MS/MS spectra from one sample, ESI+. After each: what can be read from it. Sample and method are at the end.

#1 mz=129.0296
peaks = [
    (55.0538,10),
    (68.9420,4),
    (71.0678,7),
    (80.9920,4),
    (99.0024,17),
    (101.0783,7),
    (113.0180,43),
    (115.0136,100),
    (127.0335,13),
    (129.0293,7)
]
Likely magnesium adduct ion: MgC6H5N2+. Estimated probability 0.91. Observed at 12.5 min.

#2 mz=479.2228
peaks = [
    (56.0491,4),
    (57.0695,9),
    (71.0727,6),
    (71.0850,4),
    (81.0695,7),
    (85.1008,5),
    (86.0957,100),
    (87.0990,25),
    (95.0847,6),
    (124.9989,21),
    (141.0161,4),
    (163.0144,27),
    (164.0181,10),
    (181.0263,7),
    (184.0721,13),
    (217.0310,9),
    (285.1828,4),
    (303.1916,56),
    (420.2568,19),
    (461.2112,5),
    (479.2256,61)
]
Neutral losses: C6H8O6 to 303.1916. Small ions: 95.0847 C7H11+, 86.0957 C5H12N+, 85.1008 C6H13+, 81.0695 C6H9+, 57.0695 C4H9+. Formula: undetermined. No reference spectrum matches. Observed at 12.5 min.

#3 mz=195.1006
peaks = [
    (55.0538,12,"C4H7+"),
    (57.0694,13,"C4H9+"),
    (67.0536,18,"C5H7+"),
    (71.0485,58,"C4H7O+"),
    (79.0535,24,"C6H7+"),
    (81.0691,16,"C6H9+"),
    (91.0534,17,"C7H7+"),
    (93.0691,34,"C7H9+"),
    (95.0483,12,"C6H7O+"),
    (95.0847,22,"C7H11+"),
    (107.0846,23,"C8H11+"),
    (108.0561,21,"C7H8O+•"),
    (110.0703,24),
    (121.0640,14,"C8H9O+"),
    (121.1002,13,"C9H13+"),
    (123.0430,17,"C7H7O2+"),
    (132.9236,18),
    (135.0430,27,"C8H7O2+"),
    (135.0796,16,"C9H11O+"),
    (135.1158,12),
    (138.0652,100),
    (149.0437,14),
    (153.0535,18,"C8H9O3+"),
    (163.0379,52),
    (163.0743,52,"C10H11O2+"),
    (165.0687,18),
    (165.0899,11,"C10H13O2+"),
    (167.0545,23),
    (167.0697,14,"C9H11O3+"),
    (167.0848,16),
    (169.0337,15),
    (177.0899,14,"C11H13O2+"),
    (181.0699,16),
    (183.0491,18),
    (185.0286,21),
    (195.1010,56,"precursor")
]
Composition C11H15O3+; not identified further. Estimated probability 1.00. Observed at 12.5 min.

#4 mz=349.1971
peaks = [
    (69.0695,2,"C5H9+"),
    (95.0847,3,"C7H11+"),
    (96.0111,3),
    (107.0853,3,"C8H11+"),
    (150.1272,2),
    (185.0950,24,"C13H13O+"),
    (263.1118,6),
    (289.0959,2),
    (303.1060,4),
    (307.1024,5),
    (321.1174,14),
    (349.1970,100,"precursor")
]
Best ion formula, uncertain: C18H30NaO5+. A better scan would help confirm this. Estimated probability 0.81. Observed at 12.5 min.

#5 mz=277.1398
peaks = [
    (55.0537,14,"C4H7+"),
    (57.0693,53,"C4H9+"),
    (67.0535,15,"C5H7+"),
    (69.0692,14,"C5H9+"),
    (79.0535,13,"C6H7+"),
    (81.0691,20,"C6H9+"),
    (91.0533,8,"C7H7+"),
    (93.0690,25,"C7H9+"),
    (95.0482,11,"C6H7O+"),
    (95.0846,14,"C7H11+"),
    (105.0690,8,"C8H9+"),
    (107.0846,13,"C8H11+"),
    (109.1001,11,"C8H13+"),
    (119.0847,9,"C9H11+"),
    (121.1002,9,"C9H13+"),
    (131.0844,5,"C10H11+"),
    (133.1002,7,"C10H13+"),
    (135.1156,8,"C10H15+"),
    (145.1002,8,"C11H13+"),
    (147.1158,5,"C11H15+"),
    (149.0225,6),
    (149.1320,6,"C11H17+"),
    (151.1106,7,"C10H15O+"),
    (163.1107,6,"C11H15O+"),
    (165.0535,7,"C9H9O3+"),
    (165.1270,6,"C11H17O+"),
    (179.0326,5),
    (179.1055,27,"C11H15O2+"),
    (185.0951,11,"C13H13O+"),
    (235.0056,6),
    (235.1682,100),
    (253.0157,6),
    (259.2066,5),
    (261.0211,5),
    (263.0372,9),
    (277.1407,23,"precursor")
]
Ion C14H22NaO4+, likely [M+Na]+ of C14H22O4; structure open. Estimated probability 0.83. Observed at 12.6 min.

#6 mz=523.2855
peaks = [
    (60.0801,6),
    (82.0433,7),
    (85.0276,48,"C4H5O2+"),
    (104.1059,8),
    (165.1063,7),
    (184.0718,21,"C9H12O4+•"),
    (217.0309,10,"C6H10NaO7+"),
    (347.2538,100,"C20H36NaO3+"),
    (352.7971,7),
    (373.0200,8),
    (439.1703,7),
    (505.2383,9)
]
Ion C26H44NaO9+, likely [M+Na]+ of C26H44O9; structure open. Estimated probability 0.88. Observed at 12.6 min.

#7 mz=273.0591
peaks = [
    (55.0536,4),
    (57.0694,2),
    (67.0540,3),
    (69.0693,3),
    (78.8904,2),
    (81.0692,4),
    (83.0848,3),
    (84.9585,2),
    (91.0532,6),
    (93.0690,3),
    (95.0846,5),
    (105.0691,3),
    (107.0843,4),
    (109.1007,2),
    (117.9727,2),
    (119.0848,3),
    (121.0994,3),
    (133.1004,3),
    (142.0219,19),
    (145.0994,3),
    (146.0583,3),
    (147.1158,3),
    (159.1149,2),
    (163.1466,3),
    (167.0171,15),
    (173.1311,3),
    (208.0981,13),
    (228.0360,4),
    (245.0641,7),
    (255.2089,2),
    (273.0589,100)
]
Best ion formula, uncertain: C15H12ClN2O+. What was isolated is the M+2 isotope of that ion. Observed at 12.6 min.

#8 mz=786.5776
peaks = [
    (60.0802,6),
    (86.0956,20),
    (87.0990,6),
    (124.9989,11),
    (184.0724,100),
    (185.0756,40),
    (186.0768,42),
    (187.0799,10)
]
Small ions: 86.0956 C5H12N+, 60.0802 C3H10N+. Formula: undetermined. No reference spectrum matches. Observed at 12.6 min.

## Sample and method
Source: Homo sapiens
Mass spectrometer: Orbitrap Fusion Lumos
Material: plasma (NIST SRM 1950)
Extract: cold ethanol protein precipitation
Method: C18 HSS T3, positive mode
Study: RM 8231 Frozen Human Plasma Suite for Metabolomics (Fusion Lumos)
